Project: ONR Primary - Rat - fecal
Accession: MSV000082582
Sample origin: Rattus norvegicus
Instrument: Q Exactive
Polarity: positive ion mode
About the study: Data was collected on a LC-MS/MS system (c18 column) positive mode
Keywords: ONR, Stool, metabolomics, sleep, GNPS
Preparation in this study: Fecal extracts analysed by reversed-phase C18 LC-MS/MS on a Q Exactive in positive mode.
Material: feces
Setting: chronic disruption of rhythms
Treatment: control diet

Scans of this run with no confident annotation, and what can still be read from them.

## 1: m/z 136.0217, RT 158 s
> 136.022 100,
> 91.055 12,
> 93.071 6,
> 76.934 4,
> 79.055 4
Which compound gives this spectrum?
Best ion formula, uncertain: C7H6NS+.

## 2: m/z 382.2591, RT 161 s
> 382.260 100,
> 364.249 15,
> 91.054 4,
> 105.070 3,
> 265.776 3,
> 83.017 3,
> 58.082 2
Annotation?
Best ion formula, uncertain: C21H36NO5+.
Peak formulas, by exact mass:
m/z 91.054 C7H7+
m/z 105.070 C8H9+
m/z 364.249 C21H34NO4+ loss of H2O
m/z 382.260 C21H36NO5+ precursor
Chance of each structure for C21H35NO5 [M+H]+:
COC1CC(O)C2C(CN(C)C3C4CC5OCOC5CC4CCC23)C1OC 0.11
O=C(O)CCCCCCC1C(=NO)CC(O)C1C=CC(O)CC1CCCC1 0.08
CCCCCC(C)(O)C=CC1C(=NO)CC(O)C1CC=CCCCC(=O)O 0.08
CN1CC2(C)CCC(O)C3(C1)C2C(O)CC12CCC(CC13)C(O)(CO)C2O 0.03
other 0.70

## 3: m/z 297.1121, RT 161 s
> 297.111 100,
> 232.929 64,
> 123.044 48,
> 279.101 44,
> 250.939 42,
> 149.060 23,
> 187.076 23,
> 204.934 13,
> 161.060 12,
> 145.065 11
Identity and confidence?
Ion C18H17O4+, likely [M+H]+ of C18H16O4; structure open.
Peak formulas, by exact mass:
m/z 123.044 C7H7O2+
m/z 145.065 C10H9O+
m/z 149.060 C9H9O2+
m/z 161.060 C10H9O2+
m/z 187.076 C12H11O2+
m/z 279.101 C18H15O3+ loss of H2O
m/z 297.111 C18H17O4+ precursor

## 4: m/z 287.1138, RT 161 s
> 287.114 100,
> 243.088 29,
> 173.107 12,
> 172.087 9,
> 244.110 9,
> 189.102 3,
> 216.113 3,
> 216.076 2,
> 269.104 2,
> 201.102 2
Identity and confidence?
Tentatively 10-(2-hydroxyethyl)-7,8-dimethylbenzo[g]pteridine-2,4-dione, Cc1cc2nc3c(=O)[nH]c(=O)nc-3n(CCO)c2cc1C (C14H14N4O3, [M+H]+). Class: Pteridines and derivatives.
Peak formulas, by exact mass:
m/z 172.087 C10H10N3+
m/z 173.107 C11H13N2+
m/z 189.102 C11H13N2O+ loss of C3H2N2O2
m/z 201.102 C12H13N2O+ loss of C2H2N2O2
m/z 216.076 C11H10N3O2+ loss of C3H5NO
m/z 216.113 C12H14N3O+ loss of C2HNO2
m/z 243.088 C12H11N4O2+ loss of C2H4O
m/z 269.104 C14H13N4O2+ loss of H2O
m/z 287.114 C14H15N4O3+ precursor
Chance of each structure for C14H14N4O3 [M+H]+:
10-(2-hydroxyethyl)-7,8-dimethylbenzo[g]pteridine-2,4-dione, Cc1cc2nc3c(=O)[nH]c(=O)nc-3n(CCO)c2cc1C 0.66
other 0.34

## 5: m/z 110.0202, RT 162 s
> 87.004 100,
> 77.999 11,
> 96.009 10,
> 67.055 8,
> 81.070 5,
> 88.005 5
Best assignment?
Likely magnesium adduct ion: MgC2H4N3O+. A better scan would help confirm this.

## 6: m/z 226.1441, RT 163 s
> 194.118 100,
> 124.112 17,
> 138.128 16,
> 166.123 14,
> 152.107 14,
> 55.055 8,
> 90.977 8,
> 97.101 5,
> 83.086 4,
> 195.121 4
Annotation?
Ion C12H20NO3+, likely [M+H]+ of C12H19NO3; structure open.
Peak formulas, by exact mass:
m/z 55.055 C4H7+
m/z 83.086 C6H11+
m/z 97.101 C7H13+
m/z 124.112 C8H14N+
m/z 138.128 C9H16N+ loss of C3H4O3
m/z 152.107 C9H14NO+ loss of C3H6O2
m/z 166.123 C10H16NO+ loss of C2H4O2
m/z 194.118 C11H16NO2+ loss of CH4O

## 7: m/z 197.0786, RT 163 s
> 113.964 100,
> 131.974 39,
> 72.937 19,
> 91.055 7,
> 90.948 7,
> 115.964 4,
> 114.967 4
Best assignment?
Likely inorganic or metal-containing ion.

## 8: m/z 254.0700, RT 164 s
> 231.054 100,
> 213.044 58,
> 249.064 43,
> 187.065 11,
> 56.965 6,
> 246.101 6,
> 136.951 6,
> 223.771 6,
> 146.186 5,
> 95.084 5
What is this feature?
Likely metal adduct ion.

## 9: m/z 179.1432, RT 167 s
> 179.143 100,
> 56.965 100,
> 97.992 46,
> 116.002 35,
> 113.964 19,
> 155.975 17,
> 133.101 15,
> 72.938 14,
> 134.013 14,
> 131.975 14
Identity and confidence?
Best ion formula, uncertain: C12H19O+. A better scan would help confirm this. Some main peaks are unassigned, so the spectrum may be mixed.

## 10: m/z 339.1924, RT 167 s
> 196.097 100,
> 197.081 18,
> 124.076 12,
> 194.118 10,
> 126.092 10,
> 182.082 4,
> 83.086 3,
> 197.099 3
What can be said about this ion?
Best ion formula, uncertain: C17H27N2O5+. A better scan would help confirm this.
Peak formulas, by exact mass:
m/z 124.076 C7H10NO+
m/z 126.092 C7H12NO+
m/z 194.118 C11H16NO2+
m/z 196.097 C10H14NO3+
m/z 197.081 C10H13O4+

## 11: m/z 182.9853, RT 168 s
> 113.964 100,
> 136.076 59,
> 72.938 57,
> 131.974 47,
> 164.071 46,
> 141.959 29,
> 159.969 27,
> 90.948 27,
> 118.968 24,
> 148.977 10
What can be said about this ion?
Likely inorganic or metal-containing ion.

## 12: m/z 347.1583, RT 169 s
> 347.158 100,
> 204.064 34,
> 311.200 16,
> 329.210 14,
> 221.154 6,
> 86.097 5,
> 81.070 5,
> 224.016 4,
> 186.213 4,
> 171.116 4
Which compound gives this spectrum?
Fragments with one fitting formula: 86.097 C5H12N+, 81.070 C6H9+.

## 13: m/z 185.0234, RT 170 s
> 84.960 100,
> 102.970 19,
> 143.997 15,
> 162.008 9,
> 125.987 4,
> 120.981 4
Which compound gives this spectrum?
Likely calcium adduct ion: CaC5H9N2O3+.

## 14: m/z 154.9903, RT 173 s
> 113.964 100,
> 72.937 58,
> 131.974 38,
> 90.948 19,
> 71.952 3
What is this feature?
Likely inorganic or metal-containing ion.

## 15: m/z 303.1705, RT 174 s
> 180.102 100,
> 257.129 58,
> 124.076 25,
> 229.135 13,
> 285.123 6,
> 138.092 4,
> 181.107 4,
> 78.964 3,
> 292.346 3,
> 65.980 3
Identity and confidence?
Best ion formula, uncertain: C17H23N2O3+.
Peak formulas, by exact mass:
m/z 124.076 C7H10NO+
m/z 180.102 C10H14NO2+
m/z 229.135 C14H17N2O+ loss of C3H6O2
m/z 257.129 C15H17N2O2+ loss of C2H6O

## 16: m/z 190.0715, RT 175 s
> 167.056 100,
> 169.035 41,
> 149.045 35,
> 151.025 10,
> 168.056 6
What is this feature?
Likely siloxane background ion.

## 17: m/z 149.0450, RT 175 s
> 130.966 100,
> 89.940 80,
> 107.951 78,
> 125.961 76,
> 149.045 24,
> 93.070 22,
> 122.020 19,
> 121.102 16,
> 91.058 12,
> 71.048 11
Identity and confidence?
Unknown.

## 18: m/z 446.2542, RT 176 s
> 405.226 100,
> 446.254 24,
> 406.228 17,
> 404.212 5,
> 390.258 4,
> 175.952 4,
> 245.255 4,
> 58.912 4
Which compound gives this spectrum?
Tentative formulas, best first: C25H36NO6+, score 0.14.

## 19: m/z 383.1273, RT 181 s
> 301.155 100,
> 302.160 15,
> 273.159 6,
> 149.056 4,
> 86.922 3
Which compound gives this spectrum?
Tentative formulas, best first: C17H23N2O6S+, score 0.27.

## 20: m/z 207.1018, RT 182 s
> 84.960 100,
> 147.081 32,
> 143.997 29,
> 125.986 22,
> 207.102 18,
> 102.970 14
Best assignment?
Likely calcium adduct ion: CaC6H19N2O3+.

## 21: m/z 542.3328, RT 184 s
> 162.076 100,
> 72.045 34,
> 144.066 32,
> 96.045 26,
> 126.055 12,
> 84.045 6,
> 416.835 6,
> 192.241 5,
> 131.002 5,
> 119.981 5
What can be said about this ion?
Tentative formulas, best first: C28H48NO9+, score 0.78. Under C28H48NO9+: fragments: 162.076 C6H12NO4+, 144.066 C6H10NO3+, 126.055 C6H8NO2+, 96.045 C5H6NO+, 84.045 C4H6NO+, 72.045 C3H6NO+.

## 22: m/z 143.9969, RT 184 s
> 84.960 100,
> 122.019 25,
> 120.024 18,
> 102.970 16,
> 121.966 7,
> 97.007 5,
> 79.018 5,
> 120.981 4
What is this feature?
Likely inorganic or metal-containing ion. A better scan would help confirm this.

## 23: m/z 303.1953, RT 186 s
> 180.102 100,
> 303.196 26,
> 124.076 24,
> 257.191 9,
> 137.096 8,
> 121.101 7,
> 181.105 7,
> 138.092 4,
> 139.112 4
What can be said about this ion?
The ion is C19H27O3+. A better scan would help confirm this. Some main peaks are unassigned, so the spectrum may be mixed.

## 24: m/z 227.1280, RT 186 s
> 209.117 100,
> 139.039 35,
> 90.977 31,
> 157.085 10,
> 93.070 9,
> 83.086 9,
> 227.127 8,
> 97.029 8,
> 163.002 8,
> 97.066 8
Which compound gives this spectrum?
Ion C12H19O4+, likely [M+H]+ of C12H18O4; structure open.
Peak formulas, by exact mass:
m/z 83.086 C6H11+
m/z 93.070 C7H9+
m/z 97.029 C5H5O2+
m/z 97.066 C6H9O+
m/z 139.039 C7H7O3+ loss of C5H12O
m/z 157.085 C8H13O3+ loss of C4H6O
m/z 209.117 C12H17O3+ loss of H2O
m/z 227.127 C12H19O4+ precursor
Chance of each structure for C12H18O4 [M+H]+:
3-(1-hydroxybutylidene)-6-propyloxane-2,4-dione, CCCC(O)=C1C(=O)CC(CCC)OC1=O 0.06
Pesthetoxin, CCCCCCC1OC(=O)C(C(C)=O)=C1O 0.04
other 0.90

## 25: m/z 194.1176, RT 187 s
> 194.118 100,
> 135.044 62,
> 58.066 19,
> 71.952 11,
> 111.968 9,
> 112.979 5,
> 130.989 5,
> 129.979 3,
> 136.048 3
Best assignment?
Ion C11H16NO2+, likely [M]+ of C11H16NO2; structure open.
Peak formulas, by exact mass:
m/z 58.066 C3H8N+
m/z 135.044 C8H7O2+ loss of C3H9N
m/z 194.118 C11H16NO2+ precursor
Chance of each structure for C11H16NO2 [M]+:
(4-carboxyphenyl)methyl-trimethylazanium, C[N+](C)(C)Cc1ccc(C(=O)O)cc1 0.48
(3-carboxyphenyl)methyl-trimethylazanium, C[N+](C)(C)Cc1cccc(C(=O)O)c1 0.03
other 0.49

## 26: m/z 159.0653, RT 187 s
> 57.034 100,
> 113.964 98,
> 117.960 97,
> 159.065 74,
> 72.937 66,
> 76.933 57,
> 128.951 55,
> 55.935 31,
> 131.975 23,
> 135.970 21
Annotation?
Best ion formula, uncertain: C7H11O4+. A better scan would help confirm this. Some main peaks are unassigned, so the spectrum may be mixed.

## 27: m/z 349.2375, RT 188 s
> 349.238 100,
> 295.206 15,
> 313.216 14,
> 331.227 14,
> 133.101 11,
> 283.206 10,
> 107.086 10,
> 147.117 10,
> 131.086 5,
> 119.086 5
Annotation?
[M+H]+ of C21H32O4; a weak lead is Alfadolone, CC12CC(=O)C3C(CCC4CC(O)CCC43C)C1CCC2C(=O)CO or something close to it.
Peak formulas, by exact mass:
m/z 107.086 C8H11+
m/z 119.086 C9H11+
m/z 131.086 C10H11+
m/z 133.101 C10H13+
m/z 147.117 C11H15+
m/z 283.206 C20H27O+ loss of CH6O3
m/z 295.206 C21H27O+ loss of 3 H2O
m/z 313.216 C21H29O2+ loss of 2 H2O
m/z 331.227 C21H31O3+ loss of H2O
m/z 349.238 C21H33O4+ precursor
Chance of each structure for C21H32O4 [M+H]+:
Alfadolone, CC12CC(=O)C3C(CCC4CC(O)CCC43C)C1CCC2C(=O)CO 0.28
CC(=O)C1(O)CCC2C3CCC4CC(O)CCC4(C)C3C(=O)CC21C 0.16
CC(=O)C1CCC2C3CCC4CC(O)C(O)CC4(C)C3C(=O)CC12C 0.10
other 0.46

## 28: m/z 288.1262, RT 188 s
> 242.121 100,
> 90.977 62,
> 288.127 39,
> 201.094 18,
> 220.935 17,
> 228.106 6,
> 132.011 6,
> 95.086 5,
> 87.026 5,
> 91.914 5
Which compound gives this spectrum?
Best ion formula, uncertain: C13H22NO4S+.
Peak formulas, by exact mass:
m/z 87.026 C4H7S+
m/z 95.086 C7H11+
m/z 132.011 C4H6NO2S+
m/z 201.094 C10H17O2S+ loss of C3H5NO2
m/z 228.106 C11H18NO2S+ loss of C2H4O2
m/z 242.121 C12H20NO2S+ loss of CH2O2
m/z 288.127 C13H22NO4S+ precursor

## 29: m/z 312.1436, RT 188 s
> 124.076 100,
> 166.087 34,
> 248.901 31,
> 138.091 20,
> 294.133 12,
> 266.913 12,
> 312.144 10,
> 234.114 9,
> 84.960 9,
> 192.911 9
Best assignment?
The ion is C15H22NO6+. A better scan would help confirm this.
Peak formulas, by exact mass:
m/z 124.076 C7H10NO+
m/z 138.091 C8H12NO+
m/z 166.087 C9H12NO2+
m/z 234.114 C13H16NO3+ loss of C2H6O3
m/z 294.133 C15H20NO5+ loss of H2O
m/z 312.144 C15H22NO6+ precursor

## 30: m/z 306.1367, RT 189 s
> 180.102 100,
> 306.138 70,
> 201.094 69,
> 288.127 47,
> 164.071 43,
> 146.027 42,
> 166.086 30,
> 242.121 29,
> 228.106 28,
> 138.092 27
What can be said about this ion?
Ion C13H24NO5S+, likely [M+H]+ of C13H23NO5S; structure open. A better scan would help confirm this.
Peak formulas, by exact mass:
m/z 138.092 C8H12NO+
m/z 146.027 C5H8NO2S+
m/z 164.071 C9H10NO2+
m/z 166.086 C9H12NO2+
m/z 180.102 C10H14NO2+
m/z 201.094 C10H17O2S+
m/z 228.106 C11H18NO2S+ loss of C2H6O3
m/z 242.121 C12H20NO2S+ loss of CH2O2 + H2O
m/z 288.127 C13H22NO4S+ loss of H2O
m/z 306.138 C13H24NO5S+ precursor

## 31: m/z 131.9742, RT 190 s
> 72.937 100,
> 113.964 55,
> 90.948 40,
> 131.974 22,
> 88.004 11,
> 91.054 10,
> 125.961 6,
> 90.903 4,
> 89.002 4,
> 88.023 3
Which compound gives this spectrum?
Likely inorganic or metal-containing ion.

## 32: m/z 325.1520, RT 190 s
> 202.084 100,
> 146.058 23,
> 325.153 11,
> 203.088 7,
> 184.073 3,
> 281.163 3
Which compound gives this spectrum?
Ion C17H22N2NaO3+, likely [M+Na]+ of C17H22N2O3; structure open.
Peak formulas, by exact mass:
m/z 146.058 C7H9NNaO+
m/z 202.084 C10H13NNaO2+
m/z 325.153 C17H22N2NaO3+ precursor

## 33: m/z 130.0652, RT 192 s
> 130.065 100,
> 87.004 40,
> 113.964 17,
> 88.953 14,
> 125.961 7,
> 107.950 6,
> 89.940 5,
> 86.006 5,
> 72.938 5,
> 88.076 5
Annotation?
Best ion formula, uncertain: C9H8N+. This ion alone may not settle the call.

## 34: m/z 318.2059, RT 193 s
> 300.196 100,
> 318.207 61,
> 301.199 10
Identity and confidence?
The ion is C19H28NO3+. A better scan would help confirm this.
Peak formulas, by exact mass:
m/z 300.196 C19H26NO2+ loss of H2O
m/z 318.207 C19H28NO3+ precursor
